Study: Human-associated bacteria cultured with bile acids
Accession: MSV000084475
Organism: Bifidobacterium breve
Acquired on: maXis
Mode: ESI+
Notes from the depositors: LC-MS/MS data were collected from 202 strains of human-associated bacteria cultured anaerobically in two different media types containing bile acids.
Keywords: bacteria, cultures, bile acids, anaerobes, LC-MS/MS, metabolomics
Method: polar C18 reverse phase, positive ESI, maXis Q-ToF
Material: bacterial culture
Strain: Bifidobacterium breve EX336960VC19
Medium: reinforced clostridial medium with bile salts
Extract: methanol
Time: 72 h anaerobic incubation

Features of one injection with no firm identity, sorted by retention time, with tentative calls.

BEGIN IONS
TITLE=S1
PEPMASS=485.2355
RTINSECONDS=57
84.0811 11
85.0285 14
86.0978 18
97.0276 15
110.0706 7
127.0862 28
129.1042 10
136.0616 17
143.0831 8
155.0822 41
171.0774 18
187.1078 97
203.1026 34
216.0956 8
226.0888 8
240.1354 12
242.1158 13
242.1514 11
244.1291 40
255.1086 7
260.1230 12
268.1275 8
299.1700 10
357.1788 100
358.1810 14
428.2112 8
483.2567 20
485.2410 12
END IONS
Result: Ion formula probably C20H33N6O8+. A better scan would help confirm this.

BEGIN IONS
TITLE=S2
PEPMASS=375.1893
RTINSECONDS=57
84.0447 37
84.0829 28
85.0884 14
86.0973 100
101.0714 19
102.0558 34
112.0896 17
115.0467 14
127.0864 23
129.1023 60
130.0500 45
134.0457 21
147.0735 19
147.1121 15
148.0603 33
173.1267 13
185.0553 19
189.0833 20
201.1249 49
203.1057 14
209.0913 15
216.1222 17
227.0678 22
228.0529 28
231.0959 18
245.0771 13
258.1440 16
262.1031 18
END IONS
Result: Ion formula probably C15H27N4O7+. A better scan would help confirm this.

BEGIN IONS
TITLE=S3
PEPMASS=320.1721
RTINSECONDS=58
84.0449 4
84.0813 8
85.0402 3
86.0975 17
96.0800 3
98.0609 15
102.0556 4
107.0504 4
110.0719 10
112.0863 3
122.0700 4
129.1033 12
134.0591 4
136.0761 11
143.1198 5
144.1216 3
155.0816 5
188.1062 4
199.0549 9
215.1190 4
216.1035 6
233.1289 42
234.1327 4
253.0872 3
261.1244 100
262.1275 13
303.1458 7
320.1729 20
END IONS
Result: Tentatively N=C(N)NCCCC1NC(=O)C(Cc2ccc(O)cc2)NC1=O or a related isomer (C15H21N5O3, [M+H]+).
Chance of each structure for C15H21N5O3 [M+H]+: N=C(N)NCCCC1NC(=O)C(Cc2ccc(O)cc2)NC1=O, p=62%; something else, p=38%

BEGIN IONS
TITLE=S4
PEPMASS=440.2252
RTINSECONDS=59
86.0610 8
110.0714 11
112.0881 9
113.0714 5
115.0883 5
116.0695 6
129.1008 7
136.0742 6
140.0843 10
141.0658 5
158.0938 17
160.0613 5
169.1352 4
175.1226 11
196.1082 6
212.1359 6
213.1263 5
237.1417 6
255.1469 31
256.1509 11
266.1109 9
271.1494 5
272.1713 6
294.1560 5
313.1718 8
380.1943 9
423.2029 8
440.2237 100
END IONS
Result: C18H30N7O6+; most likely C18H29N7O6 as [M+H]+. No structure assigned. Class: Polypeptides.
Chance of each structure for C18H29N7O6 [M+H]+: N=C(N)NCCCC(NC(=O)C1CCCN1C(=O)CNC(=O)C1CCC(=O)N1)C(=O)O (in silico), p=16%; something else, p=84%

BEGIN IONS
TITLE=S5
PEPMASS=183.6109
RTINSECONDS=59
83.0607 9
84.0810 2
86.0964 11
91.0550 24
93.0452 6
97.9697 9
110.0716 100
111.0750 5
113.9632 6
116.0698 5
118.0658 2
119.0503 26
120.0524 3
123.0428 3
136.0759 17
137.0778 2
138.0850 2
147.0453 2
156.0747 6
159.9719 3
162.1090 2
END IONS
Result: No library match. No confident formula.

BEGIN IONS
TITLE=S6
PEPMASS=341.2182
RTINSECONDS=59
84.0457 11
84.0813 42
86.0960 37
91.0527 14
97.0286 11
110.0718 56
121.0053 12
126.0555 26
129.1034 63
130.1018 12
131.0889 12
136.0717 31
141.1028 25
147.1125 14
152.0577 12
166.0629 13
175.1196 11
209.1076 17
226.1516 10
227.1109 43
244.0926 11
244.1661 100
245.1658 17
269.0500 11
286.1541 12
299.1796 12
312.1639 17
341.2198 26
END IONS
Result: C16H29N4O4+; most likely C16H28N4O4 as [M+H]+. No structure assigned. A better scan would help confirm this.
Chance of each structure for C16H28N4O4 [M+H]+: prolylprolyllysine, NCCCCC(NC(=O)C1CCCN1C(=O)C1CCCN1)C(=O)O, p=12%; something else, p=88%

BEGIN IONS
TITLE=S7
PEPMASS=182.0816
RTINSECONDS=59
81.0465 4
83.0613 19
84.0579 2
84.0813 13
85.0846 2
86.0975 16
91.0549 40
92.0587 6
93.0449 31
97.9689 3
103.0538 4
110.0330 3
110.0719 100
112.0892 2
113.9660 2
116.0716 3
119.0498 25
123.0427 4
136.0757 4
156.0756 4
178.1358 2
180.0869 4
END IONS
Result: Assigned ions: 119.0498 C8H7O+, 91.0549 C7H7+. C9H12NO3+; most likely C9H11NO3 as [M+H]+. No structure assigned.
Chance of each structure for C9H11NO3 [M+H]+: Tyrosine, NC(Cc1ccc(O)cc1)C(=O)O, p=37%; o-Tyrosine, NC(Cc1ccccc1O)C(=O)O, p=10%; something else, p=53%

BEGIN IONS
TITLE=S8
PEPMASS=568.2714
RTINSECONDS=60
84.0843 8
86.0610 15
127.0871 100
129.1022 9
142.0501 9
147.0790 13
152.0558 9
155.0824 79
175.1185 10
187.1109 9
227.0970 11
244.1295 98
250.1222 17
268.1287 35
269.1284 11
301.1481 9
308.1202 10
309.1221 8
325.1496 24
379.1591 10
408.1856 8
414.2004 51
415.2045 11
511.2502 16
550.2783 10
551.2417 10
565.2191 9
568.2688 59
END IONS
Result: C24H38N7O9+; most likely C24H37N7O9 as [M+H]+. No structure assigned.
Chance of each structure for C24H37N7O9 [M+H]+: NCC(=O)N1CCCC1C(=O)N1CC(O)CC1C(=O)NCC(=O)N1CCCC1C(=O)NC(CCC(N)=O)C(=O)O (in silico), p=11%; something else, p=89%

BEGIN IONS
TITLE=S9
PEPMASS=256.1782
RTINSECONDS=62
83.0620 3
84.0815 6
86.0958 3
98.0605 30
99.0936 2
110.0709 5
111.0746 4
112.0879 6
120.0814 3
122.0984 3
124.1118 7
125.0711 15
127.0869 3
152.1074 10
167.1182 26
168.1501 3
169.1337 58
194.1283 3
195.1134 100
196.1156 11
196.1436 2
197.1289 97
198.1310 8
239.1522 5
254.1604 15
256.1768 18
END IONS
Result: Ion formula probably C11H22N5O2+.
Chance of each structure for C11H21N5O2 [M+H]+: CC(C)C1NC(=O)C(CCCNC(=N)N)NC1=O (in silico), p=16%; something else, p=84%

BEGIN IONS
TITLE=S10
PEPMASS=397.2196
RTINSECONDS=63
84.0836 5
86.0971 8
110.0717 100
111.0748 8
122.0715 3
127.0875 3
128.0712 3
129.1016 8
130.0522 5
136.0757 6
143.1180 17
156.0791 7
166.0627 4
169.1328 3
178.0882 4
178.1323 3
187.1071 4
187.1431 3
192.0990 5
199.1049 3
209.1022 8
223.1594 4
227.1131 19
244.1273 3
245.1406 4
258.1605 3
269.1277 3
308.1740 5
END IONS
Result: Ion formula probably C17H29N6O5+.

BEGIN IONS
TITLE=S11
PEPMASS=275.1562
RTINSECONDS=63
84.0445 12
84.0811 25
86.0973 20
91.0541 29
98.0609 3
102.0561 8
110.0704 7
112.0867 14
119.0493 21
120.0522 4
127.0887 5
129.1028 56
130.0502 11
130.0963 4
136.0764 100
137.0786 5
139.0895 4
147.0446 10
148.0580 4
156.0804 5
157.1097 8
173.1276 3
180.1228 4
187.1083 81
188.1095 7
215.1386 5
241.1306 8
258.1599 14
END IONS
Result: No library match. No confident formula. Small ions: 91.0541 C7H7+, 86.0973 C5H12N+, 84.0811 C5H10N+.

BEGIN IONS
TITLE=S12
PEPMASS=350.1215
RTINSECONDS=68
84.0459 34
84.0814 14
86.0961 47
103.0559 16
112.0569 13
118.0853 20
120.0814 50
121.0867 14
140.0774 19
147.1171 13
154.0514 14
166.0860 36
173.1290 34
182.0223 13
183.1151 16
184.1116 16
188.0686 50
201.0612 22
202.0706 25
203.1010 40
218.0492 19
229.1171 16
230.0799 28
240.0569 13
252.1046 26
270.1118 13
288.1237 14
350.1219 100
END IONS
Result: Ion formula probably C15H21NNaO7+. A better scan would help confirm this.

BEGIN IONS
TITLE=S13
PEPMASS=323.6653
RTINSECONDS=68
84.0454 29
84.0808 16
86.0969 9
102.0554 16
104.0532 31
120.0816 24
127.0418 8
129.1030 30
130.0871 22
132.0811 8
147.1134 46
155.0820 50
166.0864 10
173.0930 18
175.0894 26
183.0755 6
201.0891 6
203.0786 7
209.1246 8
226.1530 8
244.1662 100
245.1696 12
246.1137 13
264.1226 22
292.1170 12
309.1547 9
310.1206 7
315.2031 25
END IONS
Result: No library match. No confident formula. Small ions: 120.0816 C8H10N+, 102.0554 C4H8NO2+, 86.0969 C5H12N+, 84.0808 C5H10N+.

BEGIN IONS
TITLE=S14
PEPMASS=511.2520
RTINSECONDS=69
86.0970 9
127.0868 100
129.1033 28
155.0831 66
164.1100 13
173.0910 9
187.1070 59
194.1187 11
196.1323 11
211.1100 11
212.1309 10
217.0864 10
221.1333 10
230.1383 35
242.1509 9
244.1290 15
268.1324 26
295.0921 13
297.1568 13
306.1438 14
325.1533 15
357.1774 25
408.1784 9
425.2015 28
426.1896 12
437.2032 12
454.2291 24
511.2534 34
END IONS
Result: Tentatively CC(NC(=O)C1CCCN1C(=O)CNC(=O)C1CC(O)CN1C(=O)C1CCCN1C(=O)CN)C(=O)O or a related isomer (C22H34N6O8, [M+H]+).
Chance of each structure for C22H34N6O8 [M+H]+: CC(NC(=O)C1CCCN1C(=O)CNC(=O)C1CC(O)CN1C(=O)C1CCCN1C(=O)CN)C(=O)O, p=67%; something else, p=33%

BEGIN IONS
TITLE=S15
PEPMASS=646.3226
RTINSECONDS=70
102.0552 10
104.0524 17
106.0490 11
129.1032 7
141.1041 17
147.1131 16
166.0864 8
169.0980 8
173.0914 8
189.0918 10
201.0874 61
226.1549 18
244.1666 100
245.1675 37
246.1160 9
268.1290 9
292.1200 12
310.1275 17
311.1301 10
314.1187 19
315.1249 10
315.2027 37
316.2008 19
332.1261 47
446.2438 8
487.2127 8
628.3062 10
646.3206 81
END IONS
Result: Fragment formulas: 316.2008 C18H26N3O2+, 315.2027 C14H27N4O4+, 226.1549 C11H20N3O2+. Tentatively CSCCC(NC(=O)C(C)NC(=O)C(N)CCC(=O)O)C(=O)NC(C)C(=O)N1CCCC1C(=O)NC(CCCCN)C(=O)O or a related isomer (C27H47N7O9S, [M+H]+).
Chance of each structure for C27H47N7O9S [M+H]+: CSCCC(NC(=O)C(C)NC(=O)C(N)CCC(=O)O)C(=O)NC(C)C(=O)N1CCCC1C(=O)NC(CCCCN)C(=O)O, p=68%; something else, p=32%

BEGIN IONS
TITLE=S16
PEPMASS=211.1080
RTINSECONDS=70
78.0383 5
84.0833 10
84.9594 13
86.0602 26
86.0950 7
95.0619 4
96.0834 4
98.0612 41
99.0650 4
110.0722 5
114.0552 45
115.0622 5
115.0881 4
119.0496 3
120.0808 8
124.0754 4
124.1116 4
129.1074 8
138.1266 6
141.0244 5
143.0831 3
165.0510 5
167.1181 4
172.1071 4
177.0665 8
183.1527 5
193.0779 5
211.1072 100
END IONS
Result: Ion formula probably C10H15N2O3+. A better scan would help confirm this.

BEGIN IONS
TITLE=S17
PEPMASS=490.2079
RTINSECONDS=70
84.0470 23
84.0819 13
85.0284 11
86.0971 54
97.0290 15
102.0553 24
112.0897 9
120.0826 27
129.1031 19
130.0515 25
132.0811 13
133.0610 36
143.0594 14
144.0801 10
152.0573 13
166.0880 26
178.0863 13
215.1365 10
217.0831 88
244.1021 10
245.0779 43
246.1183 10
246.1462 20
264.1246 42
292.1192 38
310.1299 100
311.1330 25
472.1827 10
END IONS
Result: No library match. No confident formula. Small ions: 143.0594 C9H7N2+, 129.1031 C6H13N2O+, 102.0553 C4H8NO2+, 97.0290 C5H5O2+, 86.0971 C5H12N+.

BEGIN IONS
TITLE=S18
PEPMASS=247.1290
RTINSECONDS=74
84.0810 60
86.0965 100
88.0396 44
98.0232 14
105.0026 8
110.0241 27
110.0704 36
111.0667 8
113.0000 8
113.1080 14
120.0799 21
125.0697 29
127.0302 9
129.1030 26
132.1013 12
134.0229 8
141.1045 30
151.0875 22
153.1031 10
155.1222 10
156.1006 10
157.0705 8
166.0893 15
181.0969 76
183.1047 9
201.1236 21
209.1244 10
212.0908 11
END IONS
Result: Likely aspartylleucine, CC(C)CC(NC(=O)C(N)CC(=O)O)C(=O)O or a close isomer (C10H18N2O5, [M+H]+). Class: Carboxylic acids and derivatives.
Chance of each structure for C10H18N2O5 [M+H]+: aspartylleucine, CC(C)CC(NC(=O)C(N)CC(=O)O)C(=O)O, p=36%; Asp-Ile, CCC(C)C(NC(=O)C(N)CC(=O)O)C(=O)O, p=4%; something else, p=60%

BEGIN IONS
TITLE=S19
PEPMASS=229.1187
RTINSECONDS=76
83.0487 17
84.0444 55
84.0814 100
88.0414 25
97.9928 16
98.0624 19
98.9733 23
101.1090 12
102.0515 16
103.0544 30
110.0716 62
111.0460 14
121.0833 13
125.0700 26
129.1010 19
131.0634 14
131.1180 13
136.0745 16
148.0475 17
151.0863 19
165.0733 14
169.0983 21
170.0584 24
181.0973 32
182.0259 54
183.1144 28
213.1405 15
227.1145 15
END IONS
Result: Main product ions: 181.0973 C9H13N2O2+, 103.0544 C8H7+, 84.0814 C5H10N+, 84.0444 C4H6NO+. Ion formula probably C10H17N2O4+.
